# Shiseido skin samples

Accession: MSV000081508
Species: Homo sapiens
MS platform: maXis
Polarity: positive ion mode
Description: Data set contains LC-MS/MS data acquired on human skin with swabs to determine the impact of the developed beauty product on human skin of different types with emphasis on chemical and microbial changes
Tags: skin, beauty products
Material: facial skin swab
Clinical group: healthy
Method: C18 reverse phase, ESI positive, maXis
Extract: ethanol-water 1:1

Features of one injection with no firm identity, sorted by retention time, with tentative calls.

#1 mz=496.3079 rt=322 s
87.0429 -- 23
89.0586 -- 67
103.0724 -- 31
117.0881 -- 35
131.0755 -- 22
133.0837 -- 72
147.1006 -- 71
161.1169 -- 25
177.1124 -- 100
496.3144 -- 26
By mass alone: 89.0586 C4H9O2+, 87.0429 C4H7O2+. No formula scored well. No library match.

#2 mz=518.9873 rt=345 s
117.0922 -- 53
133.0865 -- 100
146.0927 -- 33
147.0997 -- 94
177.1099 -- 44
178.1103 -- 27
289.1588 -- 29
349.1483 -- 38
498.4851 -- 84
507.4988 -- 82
No formula scored well. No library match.

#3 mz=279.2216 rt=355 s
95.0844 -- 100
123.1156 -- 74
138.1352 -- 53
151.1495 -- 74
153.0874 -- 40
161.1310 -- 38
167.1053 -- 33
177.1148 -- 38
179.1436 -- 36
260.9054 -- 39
No formula scored well. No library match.

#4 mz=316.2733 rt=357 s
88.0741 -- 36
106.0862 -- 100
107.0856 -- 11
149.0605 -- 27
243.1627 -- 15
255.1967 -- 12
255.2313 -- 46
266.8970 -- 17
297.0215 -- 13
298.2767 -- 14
By mass alone: 106.0862 C4H12NO2+, 88.0741 C4H10NO+. No formula scored well. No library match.

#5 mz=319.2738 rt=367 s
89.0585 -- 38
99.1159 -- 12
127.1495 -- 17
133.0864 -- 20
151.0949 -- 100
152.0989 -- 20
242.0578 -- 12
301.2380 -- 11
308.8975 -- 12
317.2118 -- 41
By mass alone: 127.1495 C9H19+, 99.1159 C7H15+, 89.0585 C4H9O2+. No formula scored well. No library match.

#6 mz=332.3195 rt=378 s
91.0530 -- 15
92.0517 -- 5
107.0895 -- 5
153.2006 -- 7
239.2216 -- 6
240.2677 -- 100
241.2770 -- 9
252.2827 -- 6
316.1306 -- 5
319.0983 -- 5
Candidate ion formulas, none certain: C19H42NO3+ 0.25. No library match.

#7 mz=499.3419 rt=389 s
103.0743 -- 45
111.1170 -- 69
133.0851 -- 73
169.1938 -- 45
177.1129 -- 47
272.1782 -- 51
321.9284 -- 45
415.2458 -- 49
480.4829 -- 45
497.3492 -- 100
By mass alone: 169.1938 C12H25+, 111.1170 C8H15+. No formula scored well. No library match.

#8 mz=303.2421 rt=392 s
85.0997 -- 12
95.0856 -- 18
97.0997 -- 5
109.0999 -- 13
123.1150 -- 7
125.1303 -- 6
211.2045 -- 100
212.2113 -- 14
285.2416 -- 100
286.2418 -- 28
By mass alone: 97.0997 C7H13+, 85.0997 C6H13+. No formula scored well. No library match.

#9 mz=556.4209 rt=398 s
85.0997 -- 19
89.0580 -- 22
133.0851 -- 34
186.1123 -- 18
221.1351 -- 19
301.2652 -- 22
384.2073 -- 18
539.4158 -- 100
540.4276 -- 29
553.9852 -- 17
By mass alone: 89.0580 C4H9O2+, 85.0997 C6H13+. No formula scored well. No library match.

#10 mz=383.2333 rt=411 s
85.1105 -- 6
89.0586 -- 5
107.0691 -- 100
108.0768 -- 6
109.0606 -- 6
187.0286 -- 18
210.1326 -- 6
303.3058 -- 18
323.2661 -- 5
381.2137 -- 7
By mass alone: 107.0691 C4H11O3+, 89.0586 C4H9O2+. No formula scored well. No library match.

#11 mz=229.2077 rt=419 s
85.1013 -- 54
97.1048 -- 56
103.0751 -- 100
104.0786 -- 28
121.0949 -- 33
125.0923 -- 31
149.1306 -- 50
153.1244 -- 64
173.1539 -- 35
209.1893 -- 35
No formula scored well. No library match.

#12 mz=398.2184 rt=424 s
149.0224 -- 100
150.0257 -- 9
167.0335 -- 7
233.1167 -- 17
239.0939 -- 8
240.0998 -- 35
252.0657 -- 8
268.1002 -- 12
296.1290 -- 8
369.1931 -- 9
No formula scored well. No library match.

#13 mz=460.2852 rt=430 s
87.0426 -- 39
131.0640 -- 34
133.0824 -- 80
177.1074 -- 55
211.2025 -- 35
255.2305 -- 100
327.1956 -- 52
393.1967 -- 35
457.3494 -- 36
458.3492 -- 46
By mass alone: 87.0426 C4H7O2+. No formula scored well. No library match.

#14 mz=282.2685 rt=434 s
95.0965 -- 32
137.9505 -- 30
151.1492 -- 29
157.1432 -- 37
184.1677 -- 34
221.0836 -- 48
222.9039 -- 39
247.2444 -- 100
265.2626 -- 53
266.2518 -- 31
No formula scored well. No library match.

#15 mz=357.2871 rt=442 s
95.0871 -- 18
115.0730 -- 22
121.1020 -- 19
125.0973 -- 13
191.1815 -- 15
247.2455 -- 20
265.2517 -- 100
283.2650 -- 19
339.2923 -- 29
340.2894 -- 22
By mass alone: 121.1020 C9H13+, 95.0871 C7H11+. No formula scored well. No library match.

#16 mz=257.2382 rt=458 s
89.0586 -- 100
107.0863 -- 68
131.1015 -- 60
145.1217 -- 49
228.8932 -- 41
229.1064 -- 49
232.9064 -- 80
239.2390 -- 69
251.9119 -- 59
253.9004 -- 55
No formula scored well. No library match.

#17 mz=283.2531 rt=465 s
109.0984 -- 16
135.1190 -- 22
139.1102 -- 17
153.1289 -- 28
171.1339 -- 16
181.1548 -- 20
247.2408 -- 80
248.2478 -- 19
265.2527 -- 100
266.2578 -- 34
No formula scored well. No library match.

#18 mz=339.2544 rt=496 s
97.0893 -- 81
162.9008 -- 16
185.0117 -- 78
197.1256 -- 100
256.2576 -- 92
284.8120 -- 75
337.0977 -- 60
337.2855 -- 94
Ion formula probably C18H36NaO4+. A better scan would help confirm this.

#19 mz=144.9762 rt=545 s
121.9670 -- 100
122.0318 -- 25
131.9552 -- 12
Reads as inorganic or metal-containing ion. A better scan would help confirm this. (p = 0.75)

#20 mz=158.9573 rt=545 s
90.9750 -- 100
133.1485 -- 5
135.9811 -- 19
Reads as inorganic or metal-containing ion. A better scan would help confirm this. (p = 0.74)

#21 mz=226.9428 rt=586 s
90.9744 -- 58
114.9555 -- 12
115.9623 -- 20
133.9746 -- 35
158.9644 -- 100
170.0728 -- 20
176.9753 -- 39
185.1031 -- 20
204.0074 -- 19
Reads as inorganic or metal-containing ion. A better scan would help confirm this. (p = 0.78)

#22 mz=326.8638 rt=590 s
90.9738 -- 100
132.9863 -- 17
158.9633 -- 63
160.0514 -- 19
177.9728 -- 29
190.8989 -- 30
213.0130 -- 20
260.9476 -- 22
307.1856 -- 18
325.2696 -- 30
Reads as inorganic or metal-containing ion. A better scan would help confirm this. (p = 0.61)

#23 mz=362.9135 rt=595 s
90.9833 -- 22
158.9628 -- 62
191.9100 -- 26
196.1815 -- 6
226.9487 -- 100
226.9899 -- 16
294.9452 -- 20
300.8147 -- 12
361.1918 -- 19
Reads as inorganic or metal-containing ion. A better scan would help confirm this. (p = 0.73)

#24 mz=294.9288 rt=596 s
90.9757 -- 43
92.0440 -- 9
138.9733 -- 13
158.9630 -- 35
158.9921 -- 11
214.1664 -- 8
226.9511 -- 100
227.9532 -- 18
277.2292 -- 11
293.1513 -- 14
Reads as inorganic or metal-containing ion. A better scan would help confirm this. (p = 0.77)

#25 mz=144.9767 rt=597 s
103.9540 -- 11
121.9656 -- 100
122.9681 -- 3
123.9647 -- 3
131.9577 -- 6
Reads as inorganic or metal-containing ion. (p = 0.80)

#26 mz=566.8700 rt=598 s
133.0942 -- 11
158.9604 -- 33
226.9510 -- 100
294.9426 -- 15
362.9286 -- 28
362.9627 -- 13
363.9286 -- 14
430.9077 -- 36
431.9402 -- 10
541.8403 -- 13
Reads as inorganic or metal-containing ion. (p = 0.80)

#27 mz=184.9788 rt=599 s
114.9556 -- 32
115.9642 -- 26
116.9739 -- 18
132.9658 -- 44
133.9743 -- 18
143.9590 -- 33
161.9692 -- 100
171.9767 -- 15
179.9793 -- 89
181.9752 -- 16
Reads as inorganic or metal-containing ion. (p = 0.80)

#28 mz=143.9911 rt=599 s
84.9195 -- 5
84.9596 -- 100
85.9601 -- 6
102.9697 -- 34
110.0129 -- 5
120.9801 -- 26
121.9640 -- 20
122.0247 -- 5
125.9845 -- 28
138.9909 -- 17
Reads as inorganic or metal-containing ion. (p = 0.80)

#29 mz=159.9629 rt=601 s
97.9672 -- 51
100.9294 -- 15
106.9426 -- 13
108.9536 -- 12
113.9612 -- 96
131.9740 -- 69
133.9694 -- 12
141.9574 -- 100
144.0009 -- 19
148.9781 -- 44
Reads as inorganic or metal-containing ion. (p = 0.80)
